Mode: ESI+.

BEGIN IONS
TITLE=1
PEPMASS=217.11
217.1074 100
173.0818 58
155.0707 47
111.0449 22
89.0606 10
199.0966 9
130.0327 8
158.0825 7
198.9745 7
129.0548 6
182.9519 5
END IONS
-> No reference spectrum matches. No formula scored well. Retention 1550 s.

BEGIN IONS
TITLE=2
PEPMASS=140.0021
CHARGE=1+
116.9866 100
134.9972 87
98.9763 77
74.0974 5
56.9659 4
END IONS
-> Likely inorganic or metal-containing ion. Estimated probability 0.80. Retention 1553 s.

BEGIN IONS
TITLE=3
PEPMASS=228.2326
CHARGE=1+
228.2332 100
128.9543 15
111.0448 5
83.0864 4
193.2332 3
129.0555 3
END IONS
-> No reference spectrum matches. No formula scored well. By mass alone: 83.0864 C6H11+. Retention 1556 s.

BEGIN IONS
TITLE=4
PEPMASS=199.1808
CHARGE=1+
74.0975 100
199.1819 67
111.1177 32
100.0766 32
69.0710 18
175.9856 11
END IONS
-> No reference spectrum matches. No formula scored well. By mass alone: 111.1177 C8H15+, 100.0766 C5H10NO+, 74.0975 C4H12N+, 69.0710 C5H9+. Retention 1557 s.

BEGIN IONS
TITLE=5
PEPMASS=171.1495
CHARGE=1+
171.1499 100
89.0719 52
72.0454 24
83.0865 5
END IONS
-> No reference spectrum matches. No formula scored well. By mass alone: 89.0719 C3H9N2O+, 83.0865 C6H11+, 72.0454 C3H6NO+. Retention 1562 s.

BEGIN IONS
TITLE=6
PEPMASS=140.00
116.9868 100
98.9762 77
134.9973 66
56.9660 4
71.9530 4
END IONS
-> Likely inorganic or metal-containing ion. Estimated probability 0.80. Retention 1563 s.

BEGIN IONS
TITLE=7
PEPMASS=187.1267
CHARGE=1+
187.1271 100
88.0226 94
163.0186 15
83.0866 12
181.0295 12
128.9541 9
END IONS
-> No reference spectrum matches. No formula scored well. By mass alone: 83.0866 C6H11+. Retention 1564 s.

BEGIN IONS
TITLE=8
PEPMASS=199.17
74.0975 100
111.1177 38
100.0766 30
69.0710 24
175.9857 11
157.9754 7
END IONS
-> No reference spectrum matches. No formula scored well. By mass alone: 111.1177 C8H15+, 69.0710 C5H9+. Retention 1567 s.

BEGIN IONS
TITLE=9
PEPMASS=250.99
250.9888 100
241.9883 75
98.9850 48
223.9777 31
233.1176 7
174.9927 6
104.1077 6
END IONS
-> Likely inorganic or metal-containing ion. Estimated probability 0.80. Retention 1569 s.

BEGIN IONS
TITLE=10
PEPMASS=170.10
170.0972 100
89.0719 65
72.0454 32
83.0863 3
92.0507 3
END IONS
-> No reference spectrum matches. No formula scored well. Retention 1575 s.

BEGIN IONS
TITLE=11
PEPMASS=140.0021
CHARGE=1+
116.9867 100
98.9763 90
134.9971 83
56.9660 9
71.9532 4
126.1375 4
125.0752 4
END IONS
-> Likely inorganic or metal-containing ion. Estimated probability 0.80. Retention 1585 s.

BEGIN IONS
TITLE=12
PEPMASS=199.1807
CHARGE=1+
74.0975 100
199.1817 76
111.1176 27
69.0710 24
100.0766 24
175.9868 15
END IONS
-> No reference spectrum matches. No formula scored well. By mass alone: 111.1176 C8H15+, 100.0766 C5H10NO+, 74.0975 C4H12N+. Retention 1589 s.

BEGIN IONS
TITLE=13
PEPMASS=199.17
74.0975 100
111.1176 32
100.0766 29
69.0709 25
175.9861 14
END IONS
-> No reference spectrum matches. No formula scored well. By mass alone: 111.1176 C8H15+, 69.0709 C5H9+. Retention 1590 s.

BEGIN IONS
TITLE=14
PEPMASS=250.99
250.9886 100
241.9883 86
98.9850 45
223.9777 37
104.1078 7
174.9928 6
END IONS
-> Likely inorganic or metal-containing ion. Estimated probability 0.80. Retention 1590 s.

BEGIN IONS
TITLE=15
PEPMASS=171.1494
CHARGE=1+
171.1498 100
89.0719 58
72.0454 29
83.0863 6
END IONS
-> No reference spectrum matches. No formula scored well. By mass alone: 89.0719 C3H9N2O+, 83.0863 C6H11+, 72.0454 C3H6NO+. Retention 1593 s.

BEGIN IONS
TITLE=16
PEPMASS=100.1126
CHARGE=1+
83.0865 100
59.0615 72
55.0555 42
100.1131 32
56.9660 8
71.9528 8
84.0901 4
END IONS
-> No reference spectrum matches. No formula scored well. By mass alone: 83.0865 C6H11+. Retention 1595 s.

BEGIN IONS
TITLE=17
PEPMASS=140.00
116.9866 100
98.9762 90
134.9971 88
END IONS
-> Likely inorganic or metal-containing ion. Estimated probability 0.80. Retention 1596 s.

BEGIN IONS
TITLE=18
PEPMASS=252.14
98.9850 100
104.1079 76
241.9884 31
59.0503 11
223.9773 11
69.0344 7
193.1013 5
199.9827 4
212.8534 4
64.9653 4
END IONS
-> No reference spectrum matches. No formula scored well. By mass alone: 104.1079 C5H14NO+, 69.0344 C4H5O+. Possible markers: 104.1079 (choline). Retention 1602 s.

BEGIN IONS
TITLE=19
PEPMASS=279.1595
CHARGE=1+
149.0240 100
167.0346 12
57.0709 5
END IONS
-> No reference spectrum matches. No formula scored well. Retention 1603 s.

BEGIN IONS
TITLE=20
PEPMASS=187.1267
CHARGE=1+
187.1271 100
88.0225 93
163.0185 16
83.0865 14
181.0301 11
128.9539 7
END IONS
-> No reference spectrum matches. No formula scored well. By mass alone: 83.0865 C6H11+. Retention 1606 s.

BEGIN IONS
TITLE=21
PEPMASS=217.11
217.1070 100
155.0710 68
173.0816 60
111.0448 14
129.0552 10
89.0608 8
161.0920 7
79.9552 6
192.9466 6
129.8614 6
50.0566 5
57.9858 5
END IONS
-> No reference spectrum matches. No formula scored well. By mass alone: 89.0608 C4H9O2+. Retention 1607 s.

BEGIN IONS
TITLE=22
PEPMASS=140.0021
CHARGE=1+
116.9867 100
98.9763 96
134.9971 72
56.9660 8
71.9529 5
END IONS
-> Likely inorganic or metal-containing ion. Estimated probability 0.80. Retention 1607 s.

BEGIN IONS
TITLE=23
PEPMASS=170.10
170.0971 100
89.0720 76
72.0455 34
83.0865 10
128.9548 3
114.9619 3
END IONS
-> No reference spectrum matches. No formula scored well. By mass alone: 83.0865 C6H11+. Retention 1608 s.

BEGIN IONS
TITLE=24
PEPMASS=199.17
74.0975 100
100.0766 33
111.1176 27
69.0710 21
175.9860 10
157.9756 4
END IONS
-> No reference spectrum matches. No formula scored well. By mass alone: 111.1176 C8H15+, 69.0710 C5H9+. Retention 1614 s.

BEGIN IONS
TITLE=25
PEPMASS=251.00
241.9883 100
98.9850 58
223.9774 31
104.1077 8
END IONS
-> Likely inorganic or metal-containing ion. Estimated probability 0.80. Retention 1614 s.

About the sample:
Sample origin: Cellulomonas_sp
MS platform: Q Exactive
Preparation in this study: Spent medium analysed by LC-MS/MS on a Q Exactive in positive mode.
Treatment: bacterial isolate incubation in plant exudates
Material: spent medium
Strain: URHD0024
Method: Q Exactive, positive mode, LC-MS/MS
Data set: Avena isolates exudates uptake
Keywords: Avena, isolates, exudates, uptake
